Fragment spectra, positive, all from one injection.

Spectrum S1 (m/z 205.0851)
STRONG (50-100%): 135.080 [C9H11O+]
MEDIUM (10-50%): 109.100, 121.100 [C9H13+], 135.117, 149.095 [C10H13O+], 149.132, 163.111, 177.091 [C11H13O2+], 205.089
-> Best ion formula, uncertain: C12H13O3+. It comes off at 1618 s.

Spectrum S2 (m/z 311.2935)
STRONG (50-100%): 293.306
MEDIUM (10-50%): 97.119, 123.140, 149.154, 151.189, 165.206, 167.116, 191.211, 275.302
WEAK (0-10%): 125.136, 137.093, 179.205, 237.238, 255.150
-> Best ion formula, uncertain: C20H39O2+. Much of the strong signal is not assigned to this ion. It comes off at 1591 s.

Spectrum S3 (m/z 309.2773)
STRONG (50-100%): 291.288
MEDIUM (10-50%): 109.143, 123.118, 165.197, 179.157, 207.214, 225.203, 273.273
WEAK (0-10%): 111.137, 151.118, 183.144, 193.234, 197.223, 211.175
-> Best ion formula, uncertain: C20H37O2+. Much of the strong signal is not assigned to this ion. It comes off at 1640 s.

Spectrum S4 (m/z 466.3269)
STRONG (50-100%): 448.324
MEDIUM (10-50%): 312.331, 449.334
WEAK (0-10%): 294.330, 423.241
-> Ion formula C23H49NO6P+; adduct and structure open. A better scan would help confirm this. Much of the strong signal is not assigned to this ion. It comes off at 1607 s.

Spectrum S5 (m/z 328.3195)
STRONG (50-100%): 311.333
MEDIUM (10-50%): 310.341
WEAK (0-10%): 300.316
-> Ion formula C20H42NO2+; adduct and structure open. Much of the strong signal is not assigned to this ion. It comes off at 1651 s.

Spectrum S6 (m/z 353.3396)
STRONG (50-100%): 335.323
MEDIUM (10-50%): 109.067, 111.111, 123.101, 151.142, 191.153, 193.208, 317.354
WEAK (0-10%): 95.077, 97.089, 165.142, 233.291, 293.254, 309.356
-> Ion formula C23H45O2+; adduct and structure open. A better scan would help confirm this. Much of the strong signal is not assigned to this ion. It comes off at 1628 s.

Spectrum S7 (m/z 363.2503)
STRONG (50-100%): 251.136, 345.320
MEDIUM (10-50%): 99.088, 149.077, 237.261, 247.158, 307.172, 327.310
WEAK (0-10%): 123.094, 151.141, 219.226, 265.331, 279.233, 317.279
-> Best ion formula, uncertain: C20H36NaO4+. A better scan would help confirm this. It comes off at 1600 s.

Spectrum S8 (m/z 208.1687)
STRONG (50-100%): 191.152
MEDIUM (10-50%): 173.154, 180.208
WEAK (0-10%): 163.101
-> Best ion formula, uncertain: C13H22NO+. This ion alone may not settle the call. Much of the strong signal is not assigned to this ion. It comes off at 1629 s.

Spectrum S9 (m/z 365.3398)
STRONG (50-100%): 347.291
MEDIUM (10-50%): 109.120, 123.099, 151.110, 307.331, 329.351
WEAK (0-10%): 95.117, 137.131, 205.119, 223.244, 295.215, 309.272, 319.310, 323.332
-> Ion formula C24H45O2+; adduct and structure open. A better scan would help confirm this. Much of the strong signal is not assigned to this ion. It comes off at 1572 s.

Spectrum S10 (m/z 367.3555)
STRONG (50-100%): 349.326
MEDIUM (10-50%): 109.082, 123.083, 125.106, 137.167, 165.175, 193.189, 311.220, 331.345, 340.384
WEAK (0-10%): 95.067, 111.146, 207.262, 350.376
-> Best ion formula, uncertain: C24H47O2+. Much of the strong signal is not assigned to this ion. It comes off at 1585 s.

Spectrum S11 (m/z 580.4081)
STRONG (50-100%): 496.352 [C30H46N3O3+]
MEDIUM (10-50%): 440.289 [C26H38N3O3+], 580.409 [C35H54N3O4+ (precursor)]
WEAK (0-10%): 412.294 [C25H38N3O2+]
-> Best ion formula, uncertain: C35H54N3O4+. It comes off at 1641 s.

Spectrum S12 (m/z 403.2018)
STRONG (50-100%): 347.139 [C19H24O4P+], 403.200 [C23H32O4P+ (precursor)]
MEDIUM (10-50%): 149.059, 291.077 [C15H16O4P+]
WEAK (0-10%): 95.085 [C7H11+], 123.116 [C9H15+], 137.132 [C10H17+], 151.147 [C11H19+], 189.127 [C13H17O+], 191.106, 217.121, 346.163, 384.384, 385.309
-> Best ion formula, uncertain: C23H32O4P+. It comes off at 1675 s.
Ranked candidates for C23H31O4P [M+H]+: Cc1cc2c(c(C(C)(C)C)c1)OP(=O)(O)Oc1c(cc(C)cc1C(C)(C)C)C2: 46%; other: 54%

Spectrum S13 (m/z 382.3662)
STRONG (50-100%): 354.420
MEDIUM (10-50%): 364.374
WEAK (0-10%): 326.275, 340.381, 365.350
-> Best ion formula, uncertain: C24H48NO2+. A better scan would help confirm this. It comes off at 1669 s.

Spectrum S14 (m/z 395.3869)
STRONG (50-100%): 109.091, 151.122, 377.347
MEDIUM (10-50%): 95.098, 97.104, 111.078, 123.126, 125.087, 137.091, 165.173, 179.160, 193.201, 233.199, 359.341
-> Ion formula C26H51O2+; adduct and structure open. A better scan would help confirm this. Much of the strong signal is not assigned to this ion. It comes off at 1668 s.

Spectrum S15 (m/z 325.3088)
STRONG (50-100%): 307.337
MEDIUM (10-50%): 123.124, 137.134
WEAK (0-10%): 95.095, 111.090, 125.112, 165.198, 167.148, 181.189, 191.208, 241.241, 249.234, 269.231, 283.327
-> Ion formula C21H41O2+; adduct and structure open. A better scan would help confirm this. Much of the strong signal is not assigned to this ion. It comes off at 1647 s.

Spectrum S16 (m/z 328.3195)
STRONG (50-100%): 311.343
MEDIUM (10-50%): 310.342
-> Ion formula C20H42NO2+; adduct and structure open. Much of the strong signal is not assigned to this ion. It comes off at 1587 s.

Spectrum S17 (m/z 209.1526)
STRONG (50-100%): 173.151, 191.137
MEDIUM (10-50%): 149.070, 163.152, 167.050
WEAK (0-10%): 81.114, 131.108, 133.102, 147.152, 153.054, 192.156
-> Best ion formula, uncertain: C13H21O2+. Much of the strong signal is not assigned to this ion. It comes off at 1583 s.

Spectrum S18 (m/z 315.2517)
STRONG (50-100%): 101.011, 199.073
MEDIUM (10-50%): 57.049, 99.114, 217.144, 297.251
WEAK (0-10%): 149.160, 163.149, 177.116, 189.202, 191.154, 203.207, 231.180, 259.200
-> Ion formula C18H35O4+; adduct and structure open. A better scan would help confirm this. Much of the strong signal is not assigned to this ion. It comes off at 1580 s.

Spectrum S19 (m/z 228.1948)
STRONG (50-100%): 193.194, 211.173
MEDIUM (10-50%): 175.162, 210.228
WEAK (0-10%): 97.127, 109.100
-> Best ion formula, uncertain: C13H26NO2+. Much of the strong signal is not assigned to this ion. It comes off at 1625 s.

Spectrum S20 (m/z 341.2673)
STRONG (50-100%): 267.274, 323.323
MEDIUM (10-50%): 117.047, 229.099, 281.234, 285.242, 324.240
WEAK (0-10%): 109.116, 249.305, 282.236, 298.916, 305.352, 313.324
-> Best ion formula, uncertain: C20H37O4+. A better scan would help confirm this. It comes off at 1666 s.

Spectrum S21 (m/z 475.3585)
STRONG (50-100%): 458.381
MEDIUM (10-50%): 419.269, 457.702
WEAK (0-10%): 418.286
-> Best ion formula, uncertain: C29H48NO4+. What was isolated is the M+1 isotope of that ion. It comes off at 1617 s.

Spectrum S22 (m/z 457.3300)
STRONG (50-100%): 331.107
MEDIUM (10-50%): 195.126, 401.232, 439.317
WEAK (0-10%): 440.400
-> Best ion formula, uncertain: C29H45O4+. A better scan would help confirm this. Much of the strong signal is not assigned to this ion. It comes off at 1623 s.

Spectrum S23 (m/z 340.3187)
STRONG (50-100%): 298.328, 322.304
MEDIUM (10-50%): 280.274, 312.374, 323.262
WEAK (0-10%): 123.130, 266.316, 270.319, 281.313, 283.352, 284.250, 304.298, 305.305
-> Best ion formula, uncertain: C21H42NO2+. It comes off at 1609 s.

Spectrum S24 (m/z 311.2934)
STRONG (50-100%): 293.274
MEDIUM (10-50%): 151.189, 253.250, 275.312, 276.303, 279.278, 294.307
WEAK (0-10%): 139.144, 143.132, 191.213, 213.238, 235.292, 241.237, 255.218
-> Best ion formula, uncertain: C20H39O2+. Much of the strong signal is not assigned to this ion. It comes off at 1653 s.

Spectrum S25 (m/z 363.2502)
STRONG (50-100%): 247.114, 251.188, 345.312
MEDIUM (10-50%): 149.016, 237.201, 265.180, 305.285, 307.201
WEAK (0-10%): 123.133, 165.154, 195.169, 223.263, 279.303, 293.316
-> Ion formula C20H36NaO4+; adduct and structure open. A better scan would help confirm this. It comes off at 1663 s.

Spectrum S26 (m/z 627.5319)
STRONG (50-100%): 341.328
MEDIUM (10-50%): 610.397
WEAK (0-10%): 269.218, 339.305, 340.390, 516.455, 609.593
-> Ion formula C41H71O4+; adduct and structure open. A better scan would help confirm this. Much of the strong signal is not assigned to this ion. It comes off at 1677 s.

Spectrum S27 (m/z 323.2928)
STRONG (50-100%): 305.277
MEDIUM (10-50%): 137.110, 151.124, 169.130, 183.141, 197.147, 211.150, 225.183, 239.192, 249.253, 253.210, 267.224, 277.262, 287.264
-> Best ion formula, uncertain: C21H39O2+. Much of the strong signal is not assigned to this ion. It comes off at 1574 s.

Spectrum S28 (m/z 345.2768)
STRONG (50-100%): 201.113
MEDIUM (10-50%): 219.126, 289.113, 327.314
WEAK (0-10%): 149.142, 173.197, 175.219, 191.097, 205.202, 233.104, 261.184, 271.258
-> Ion formula C23H37O2+; adduct and structure open. A better scan would help confirm this. It comes off at 1650 s.

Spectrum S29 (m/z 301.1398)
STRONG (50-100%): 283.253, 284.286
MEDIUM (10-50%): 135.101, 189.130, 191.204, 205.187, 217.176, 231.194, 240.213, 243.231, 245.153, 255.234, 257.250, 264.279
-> Best ion formula, uncertain: C16H22NaO4+. A better scan would help confirm this. It comes off at 1656 s.

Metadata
Source: Homo sapiens
Acquired on: LTQ Orbitrap Velos
Preparation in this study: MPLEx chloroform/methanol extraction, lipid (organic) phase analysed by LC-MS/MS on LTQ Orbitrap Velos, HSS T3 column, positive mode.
Run details: treatment: icMERS-CoV infection; time: 12 h; extract: MPLEx chloroform phase (lipids); material: primary human microvascular endothelial cells; method: lipidomics, positive mode, HSS T3 column, LTQ Orbitrap Velos
Study: Primary human microvascular endothelial cells lipidome response to an icMERS (GNPS)
